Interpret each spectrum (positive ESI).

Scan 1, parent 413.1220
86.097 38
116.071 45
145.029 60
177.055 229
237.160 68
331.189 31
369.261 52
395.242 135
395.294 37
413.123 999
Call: By mass alone: 116.071 C5H10NO2+, 86.097 C5H12N+. Often a marker: 86.097 (leucine or isoleucine immonium); isomers are possible. No confident formula. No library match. Retention time: 301 s.

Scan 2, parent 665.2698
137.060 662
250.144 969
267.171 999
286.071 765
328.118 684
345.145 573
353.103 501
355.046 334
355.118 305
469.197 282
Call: No confident formula. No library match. Retention time: 310 s.

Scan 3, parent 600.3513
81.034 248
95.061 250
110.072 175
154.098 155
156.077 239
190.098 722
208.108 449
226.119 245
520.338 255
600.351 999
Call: By mass alone: 156.077 C6H10N3O2+, 154.098 C7H12N3O+, 110.072 C5H8N3+, 95.061 C5H7N2+, 81.034 C5H5O+. Often a marker: 110.072 (histidine immonium); isomers are possible. No confident formula. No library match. Retention time: 325 s.

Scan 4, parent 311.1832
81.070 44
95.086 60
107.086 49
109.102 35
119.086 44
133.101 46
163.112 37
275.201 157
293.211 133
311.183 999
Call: Best ion formula, uncertain: C15H28NaO5+. The call may need more than this one scan. Confidence 0.56. Retention time: 341 s.
Peaks: 81.070 C6H9+; 95.086 C7H11+; 107.086 C8H11+; 109.102 C8H13+; 119.086 C9H11+; 133.101 C10H13+; 163.112 C11H15O+; 311.183 C15H28NaO5+ precursor
Ranked candidates for C15H28O5 [M+Na]+: 3-hydroxypentadecanedioic acid, O=C(O)CCCCCCCCCCCC(O)CC(=O)O: 10%; something else: 90%

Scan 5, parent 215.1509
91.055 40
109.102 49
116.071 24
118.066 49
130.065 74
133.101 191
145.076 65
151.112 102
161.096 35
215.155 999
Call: By mass alone: 133.101 C10H13+, 116.071 C5H10NO2+, 109.102 C8H13+, 91.055 C7H7+. Often a marker: 91.055 (benzyl or tropylium); isomers are possible. No confident formula. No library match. Retention time: 305 s.

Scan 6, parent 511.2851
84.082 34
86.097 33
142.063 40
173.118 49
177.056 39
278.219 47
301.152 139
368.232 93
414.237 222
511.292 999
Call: By mass alone: 173.118 C9H17O3+. No confident formula. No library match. Retention time: 336 s.

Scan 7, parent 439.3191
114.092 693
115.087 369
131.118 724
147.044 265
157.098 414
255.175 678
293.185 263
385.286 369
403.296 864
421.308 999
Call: C24H43N2O5+; most likely C24H42N2O5 as [M+H]+. No structure assigned. Confidence 0.84. Retention time: 306 s.
Peaks: 114.092 C6H12NO+; 115.087 C5H11N2O+; 131.118 C6H15N2O+; 147.044 C9H7O2+; 157.098 C7H13N2O2+; 385.286 C24H37N2O2+ (3 H2O lost); 403.296 C24H39N2O3+ (2 H2O lost); 421.308 C24H41N2O4+ (H2O lost)

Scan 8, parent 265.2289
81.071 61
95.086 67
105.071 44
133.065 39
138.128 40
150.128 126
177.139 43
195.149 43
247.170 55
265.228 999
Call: By mass alone: 150.128 C10H16N+, 138.128 C9H16N+, 105.071 C8H9+, 95.086 C7H11+, 81.071 C6H9+. No confident formula. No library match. Retention time: 336 s.

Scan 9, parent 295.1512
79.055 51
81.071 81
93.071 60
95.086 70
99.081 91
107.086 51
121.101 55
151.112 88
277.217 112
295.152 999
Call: By mass alone: 151.112 C10H15O+, 121.101 C9H13+, 107.086 C8H11+, 99.081 C6H11O+, 95.086 C7H11+, 93.071 C7H9+, 81.071 C6H9+, 79.055 C6H7+. No confident formula. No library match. Retention time: 300 s.

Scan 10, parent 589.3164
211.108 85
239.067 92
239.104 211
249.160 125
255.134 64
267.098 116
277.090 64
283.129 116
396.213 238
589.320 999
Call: No confident formula. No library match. Retention time: 337 s.

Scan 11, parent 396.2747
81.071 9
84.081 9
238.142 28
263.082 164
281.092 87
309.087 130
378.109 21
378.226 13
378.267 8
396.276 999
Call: By mass alone: 84.081 C5H10N+, 81.071 C6H9+. No confident formula. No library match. Retention time: 340 s.

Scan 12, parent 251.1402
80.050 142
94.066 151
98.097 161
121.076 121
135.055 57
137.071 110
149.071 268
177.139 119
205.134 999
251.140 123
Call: C13H19N2O3+; most likely C13H18N2O3 as [M+H]+. No structure assigned. Confidence 0.73. Retention time: 341 s.
Peaks: 80.050 C5H6N+; 94.066 C6H8N+; 98.097 C6H12N+; 121.076 C7H9N2+; 135.055 C7H7N2O+; 137.071 C7H9N2O+; 149.071 C8H9N2O+; 177.139 C11H17N2+ (C2H2O3 lost); 205.134 C12H17N2O+ (CH2O2 lost); 251.140 C13H19N2O3+ precursor

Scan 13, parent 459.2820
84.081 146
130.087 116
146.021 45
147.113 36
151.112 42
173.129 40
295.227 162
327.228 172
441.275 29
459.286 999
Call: By mass alone: 173.129 C8H17N2O2+, 151.112 C10H15O+, 147.113 C6H15N2O2+, 130.087 C6H12NO2+, 84.081 C5H10N+. Often a marker: 84.081 (lysine or pipecolate immonium); isomers are possible. Formula candidates: C21H39N4O7+ 0.33. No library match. Retention time: 339 s.

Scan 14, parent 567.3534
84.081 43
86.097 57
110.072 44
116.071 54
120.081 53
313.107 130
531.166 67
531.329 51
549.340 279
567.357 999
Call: By mass alone: 120.081 C8H10N+, 116.071 C5H10NO2+, 86.097 C5H12N+, 84.081 C5H10N+. Often a marker: 120.081 (phenylalanine immonium), 86.097 (leucine or isoleucine immonium), 84.081 (lysine or pipecolate immonium); isomers are possible. No confident formula. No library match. Retention time: 332 s.

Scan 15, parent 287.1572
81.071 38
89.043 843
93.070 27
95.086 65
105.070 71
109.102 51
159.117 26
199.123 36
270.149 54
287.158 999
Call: By mass alone: 109.102 C8H13+, 105.070 C8H9+, 95.086 C7H11+. Formula candidates: C17H23N2S+ 0.38. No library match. Retention time: 337 s.

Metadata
Organism or sample type: Mus musculus
Acquired on: Q Exactive
Preparation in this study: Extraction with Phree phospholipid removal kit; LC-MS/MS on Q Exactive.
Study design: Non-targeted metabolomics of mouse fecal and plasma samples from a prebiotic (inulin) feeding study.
Material: feces
Treatment: inulin prebiotic
Extract: Phree phospholipid removal kit
Data set: Plasma and Fecal Samples
Accession: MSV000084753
